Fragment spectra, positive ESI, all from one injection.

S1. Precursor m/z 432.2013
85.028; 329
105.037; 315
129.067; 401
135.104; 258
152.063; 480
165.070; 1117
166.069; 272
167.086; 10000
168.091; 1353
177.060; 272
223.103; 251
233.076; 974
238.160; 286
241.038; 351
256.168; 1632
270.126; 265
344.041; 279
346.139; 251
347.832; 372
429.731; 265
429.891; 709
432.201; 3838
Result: Ion formula C23H30NO7+; adduct and structure open. This scan alone may not settle the call. Eluted at 193 s.
Fragment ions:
  m/z 165.070 C13H9+
  m/z 167.086 C13H11+
  m/z 256.168 C17H22NO+
  m/z 432.201 C23H30NO7+ precursor

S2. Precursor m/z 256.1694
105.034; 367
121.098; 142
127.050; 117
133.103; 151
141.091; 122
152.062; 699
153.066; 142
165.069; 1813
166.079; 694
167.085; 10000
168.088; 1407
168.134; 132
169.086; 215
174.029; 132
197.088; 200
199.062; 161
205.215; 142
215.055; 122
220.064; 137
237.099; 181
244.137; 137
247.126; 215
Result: Candidate ion formulas, none certain: C17H22NO+, score 0.65. Top candidate: [M+H]+ of C17H21NO. Eluted at 207 s.

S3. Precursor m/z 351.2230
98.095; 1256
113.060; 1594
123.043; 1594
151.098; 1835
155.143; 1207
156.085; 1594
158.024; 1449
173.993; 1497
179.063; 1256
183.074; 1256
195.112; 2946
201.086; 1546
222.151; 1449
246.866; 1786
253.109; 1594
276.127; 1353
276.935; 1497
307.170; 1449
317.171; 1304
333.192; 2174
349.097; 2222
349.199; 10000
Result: By mass alone: 113.060 C6H9O2+. Eluted at 220 s.

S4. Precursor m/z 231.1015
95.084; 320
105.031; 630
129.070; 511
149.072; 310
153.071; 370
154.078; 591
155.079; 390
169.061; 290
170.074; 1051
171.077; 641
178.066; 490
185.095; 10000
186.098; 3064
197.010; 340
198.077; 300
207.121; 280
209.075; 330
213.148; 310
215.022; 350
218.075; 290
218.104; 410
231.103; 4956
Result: Tentative composition C14H15O3+. The call may need more than this one scan. Eluted at 261 s.
Fragment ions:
  m/z 129.070 C10H9+
  m/z 185.095 C13H13O+
  m/z 231.103 C14H15O3+ precursor

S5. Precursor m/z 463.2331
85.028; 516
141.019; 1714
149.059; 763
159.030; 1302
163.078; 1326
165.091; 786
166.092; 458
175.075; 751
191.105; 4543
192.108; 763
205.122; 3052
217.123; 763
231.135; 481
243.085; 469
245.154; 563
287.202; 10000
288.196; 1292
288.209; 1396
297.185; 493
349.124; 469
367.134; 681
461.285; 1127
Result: Precursor loses C6H8O6 to 287.202. By mass alone: 141.019 C6H5O4+, 85.028 C4H5O2+. Eluted at 285 s.

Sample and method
Source: Homo sapiens
Mass spectrometer: maXis
Material: feces
Dataset: Danone fermentation study
Keywords: fecal, fermentation, fermented foods
